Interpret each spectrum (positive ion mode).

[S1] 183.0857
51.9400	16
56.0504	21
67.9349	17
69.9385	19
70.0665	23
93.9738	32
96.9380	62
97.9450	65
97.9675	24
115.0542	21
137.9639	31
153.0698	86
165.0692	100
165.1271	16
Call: No confident formula. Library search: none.

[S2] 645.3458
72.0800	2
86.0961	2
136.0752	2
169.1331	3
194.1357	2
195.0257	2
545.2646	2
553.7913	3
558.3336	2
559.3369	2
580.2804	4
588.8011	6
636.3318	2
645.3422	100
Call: Small ions: 86.0961 C5H12N+, 72.0800 C4H10N+. No confident formula. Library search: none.

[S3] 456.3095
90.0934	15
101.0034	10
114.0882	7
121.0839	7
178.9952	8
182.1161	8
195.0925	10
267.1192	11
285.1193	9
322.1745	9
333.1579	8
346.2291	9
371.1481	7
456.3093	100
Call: No confident formula. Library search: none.

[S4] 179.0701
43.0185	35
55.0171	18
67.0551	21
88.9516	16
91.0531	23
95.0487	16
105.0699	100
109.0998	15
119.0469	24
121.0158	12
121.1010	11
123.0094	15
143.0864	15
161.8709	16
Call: C10H11O3+; most likely C10H10O3 as [M+H]+. No structure assigned. Estimated probability 0.75.
Peaks:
105.0699 C8H9+ (C2H2O3 lost)
95.0487 C6H7O+ (C4H4O2 lost)
91.0531 C7H7+ (C3H4O3 lost)
67.0551 C5H7+
55.0171 C3H3O+
43.0185 C2H3O+

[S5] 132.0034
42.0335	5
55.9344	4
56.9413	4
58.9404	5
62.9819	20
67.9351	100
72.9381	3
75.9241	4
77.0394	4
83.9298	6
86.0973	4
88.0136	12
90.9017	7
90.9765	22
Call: Likely inorganic or metal-containing ion. Estimated probability 0.80.

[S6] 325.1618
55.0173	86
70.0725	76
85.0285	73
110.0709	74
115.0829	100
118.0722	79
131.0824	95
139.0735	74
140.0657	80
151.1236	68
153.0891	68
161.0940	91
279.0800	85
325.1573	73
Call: Small ions: 110.0709 C5H8N3+, 85.0285 C4H5O2+, 55.0173 C3H3O+. No confident formula. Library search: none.

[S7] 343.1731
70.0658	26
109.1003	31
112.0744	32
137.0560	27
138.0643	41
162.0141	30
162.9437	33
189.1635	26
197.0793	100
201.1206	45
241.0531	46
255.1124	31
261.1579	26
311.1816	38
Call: Small ions: 109.1003 C8H13+, 70.0658 C4H8N+. No confident formula. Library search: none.

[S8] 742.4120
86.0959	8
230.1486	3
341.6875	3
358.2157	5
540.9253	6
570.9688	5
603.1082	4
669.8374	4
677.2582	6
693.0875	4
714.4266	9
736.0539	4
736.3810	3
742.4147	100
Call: Small ions: 86.0959 C5H12N+. No confident formula. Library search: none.

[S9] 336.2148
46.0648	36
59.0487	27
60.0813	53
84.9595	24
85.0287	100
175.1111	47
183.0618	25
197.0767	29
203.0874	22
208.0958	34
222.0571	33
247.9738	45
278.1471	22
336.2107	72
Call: Small ions: 85.0287 C4H5O2+, 60.0813 C3H10N+, 59.0487 C3H7O+, 46.0648 C2H8N+. Tentative formulas, best first: C19H30NO4+ 0.28. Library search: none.

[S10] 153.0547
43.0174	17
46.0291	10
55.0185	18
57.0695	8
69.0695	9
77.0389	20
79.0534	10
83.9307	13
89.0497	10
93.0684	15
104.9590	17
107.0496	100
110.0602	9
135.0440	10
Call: C8H9O3+; most likely C8H8O3 as [M+H]+. No structure assigned. Estimated probability 0.90.
Peaks:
135.0440 C8H7O2+ (H2O lost)
107.0496 C7H7O+ (CH2O2 lost)
79.0534 C6H7+ (C2H2O3 lost)
77.0389 C6H5+ (C2H4O3 lost)
69.0695 C5H9+ (C3O3 lost)
55.0185 C3H3O+ (C5H6O2 lost)
43.0174 C2H3O+

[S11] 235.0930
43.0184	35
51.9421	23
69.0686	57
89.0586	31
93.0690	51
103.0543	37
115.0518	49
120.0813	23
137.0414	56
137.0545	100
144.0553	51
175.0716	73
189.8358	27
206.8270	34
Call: Neutral losses: C2H4O2 to 175.0716. Small ions: 93.0690 C7H9+, 43.0184 C2H3O+. No confident formula. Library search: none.

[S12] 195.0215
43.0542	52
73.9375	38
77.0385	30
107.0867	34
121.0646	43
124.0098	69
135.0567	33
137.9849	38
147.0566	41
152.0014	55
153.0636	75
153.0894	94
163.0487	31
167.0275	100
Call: Neutral losses: CO to 167.0275. Small ions: 77.0385 C6H5+. No confident formula. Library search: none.

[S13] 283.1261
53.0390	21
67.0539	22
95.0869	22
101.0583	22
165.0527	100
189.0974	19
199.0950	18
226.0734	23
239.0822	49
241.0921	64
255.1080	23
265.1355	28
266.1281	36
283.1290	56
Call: Small ions: 67.0539 C5H7+, 53.0390 C4H5+. No confident formula. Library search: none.

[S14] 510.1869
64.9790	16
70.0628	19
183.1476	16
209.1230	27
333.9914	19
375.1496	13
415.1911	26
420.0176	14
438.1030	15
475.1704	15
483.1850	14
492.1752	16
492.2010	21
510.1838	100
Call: No confident formula. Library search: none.

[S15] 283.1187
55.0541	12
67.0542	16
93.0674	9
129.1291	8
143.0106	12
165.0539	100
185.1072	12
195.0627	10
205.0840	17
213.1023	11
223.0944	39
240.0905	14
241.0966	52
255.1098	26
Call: Small ions: 67.0542 C5H7+, 55.0541 C4H7+. No confident formula. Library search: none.

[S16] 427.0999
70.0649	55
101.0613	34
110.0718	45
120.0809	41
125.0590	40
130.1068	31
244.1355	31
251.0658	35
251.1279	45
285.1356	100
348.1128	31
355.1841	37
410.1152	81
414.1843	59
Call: Small ions: 120.0809 C8H10N+, 70.0649 C4H8N+. No confident formula. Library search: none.

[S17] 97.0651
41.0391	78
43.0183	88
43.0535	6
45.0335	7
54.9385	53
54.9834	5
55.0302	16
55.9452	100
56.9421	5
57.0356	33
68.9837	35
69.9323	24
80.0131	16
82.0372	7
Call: Tentative composition C6H9O+. The call may need more than this one scan. Some main peaks are unassigned, so the spectrum may be mixed.

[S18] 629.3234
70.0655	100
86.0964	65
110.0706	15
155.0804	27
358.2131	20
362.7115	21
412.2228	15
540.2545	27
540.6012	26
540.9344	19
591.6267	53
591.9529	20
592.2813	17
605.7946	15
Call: Small ions: 110.0706 C5H8N3+, 86.0964 C5H12N+, 70.0655 C4H8N+. No confident formula. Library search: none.

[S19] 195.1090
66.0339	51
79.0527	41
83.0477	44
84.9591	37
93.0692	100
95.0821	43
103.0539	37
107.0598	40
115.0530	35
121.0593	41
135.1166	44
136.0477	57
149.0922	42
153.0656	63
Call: Small ions: 149.0922 C5H13N2O3+, 135.1166 C10H15+. No confident formula. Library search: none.

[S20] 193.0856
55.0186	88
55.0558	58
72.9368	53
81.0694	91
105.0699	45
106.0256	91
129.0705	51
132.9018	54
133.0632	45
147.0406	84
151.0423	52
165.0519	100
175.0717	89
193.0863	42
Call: Composition C11H13O3+; not identified further. Some main peaks are unassigned, so the spectrum may be mixed.

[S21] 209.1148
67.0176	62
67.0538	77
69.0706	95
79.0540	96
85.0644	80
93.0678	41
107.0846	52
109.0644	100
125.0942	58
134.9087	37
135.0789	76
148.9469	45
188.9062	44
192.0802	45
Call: Small ions: 107.0846 C8H11+, 69.0706 C5H9+, 67.0538 C5H7+. No confident formula. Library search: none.

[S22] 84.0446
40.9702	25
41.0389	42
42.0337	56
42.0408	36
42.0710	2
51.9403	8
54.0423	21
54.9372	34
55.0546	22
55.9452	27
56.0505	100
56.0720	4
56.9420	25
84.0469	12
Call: Tentative composition C4H6NO+. The call may need more than this one scan.

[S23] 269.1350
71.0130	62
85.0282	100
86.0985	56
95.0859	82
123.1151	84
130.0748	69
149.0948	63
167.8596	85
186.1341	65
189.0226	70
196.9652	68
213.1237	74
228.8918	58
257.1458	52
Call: Small ions: 95.0859 C7H11+, 85.0282 C4H5O2+, 71.0130 C3H3O2+. No confident formula. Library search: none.

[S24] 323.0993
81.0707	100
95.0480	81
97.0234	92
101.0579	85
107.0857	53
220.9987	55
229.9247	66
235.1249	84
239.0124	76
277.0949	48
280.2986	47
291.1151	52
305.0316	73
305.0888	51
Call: Neutral losses: H2O to 305.0888, CH2O2 to 277.0949. Small ions: 107.0857 C8H11+. No confident formula. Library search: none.

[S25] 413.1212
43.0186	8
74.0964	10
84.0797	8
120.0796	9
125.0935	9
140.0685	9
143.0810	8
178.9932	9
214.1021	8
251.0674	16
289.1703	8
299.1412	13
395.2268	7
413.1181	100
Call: Small ions: 143.0810 C6H11N2O2+, 74.0964 C4H12N+, 43.0186 C2H3O+. No confident formula. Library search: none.

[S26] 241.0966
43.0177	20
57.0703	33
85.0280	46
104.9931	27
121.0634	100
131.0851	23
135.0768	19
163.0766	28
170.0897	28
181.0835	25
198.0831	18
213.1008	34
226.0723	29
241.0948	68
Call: Small ions: 131.0851 C10H11+, 57.0703 C4H9+, 43.0177 C2H3O+. No confident formula. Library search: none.

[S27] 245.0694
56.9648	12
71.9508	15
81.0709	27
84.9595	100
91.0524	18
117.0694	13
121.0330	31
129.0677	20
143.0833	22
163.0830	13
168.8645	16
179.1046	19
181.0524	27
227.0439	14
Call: No confident formula. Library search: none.

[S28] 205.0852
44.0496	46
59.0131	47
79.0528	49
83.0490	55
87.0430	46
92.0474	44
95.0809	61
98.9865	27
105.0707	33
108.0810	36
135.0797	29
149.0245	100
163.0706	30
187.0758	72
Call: Tentative composition C12H13O3+.

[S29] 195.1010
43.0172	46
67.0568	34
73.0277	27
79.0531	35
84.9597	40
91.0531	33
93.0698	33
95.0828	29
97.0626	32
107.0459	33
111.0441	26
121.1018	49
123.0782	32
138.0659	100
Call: Composition C11H15O3+; not identified further. Some main peaks are unassigned, so the spectrum may be mixed.

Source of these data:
Organism or sample type: Homo sapiens
Acquired on: 6545 Q-TOF LC/MS
Title: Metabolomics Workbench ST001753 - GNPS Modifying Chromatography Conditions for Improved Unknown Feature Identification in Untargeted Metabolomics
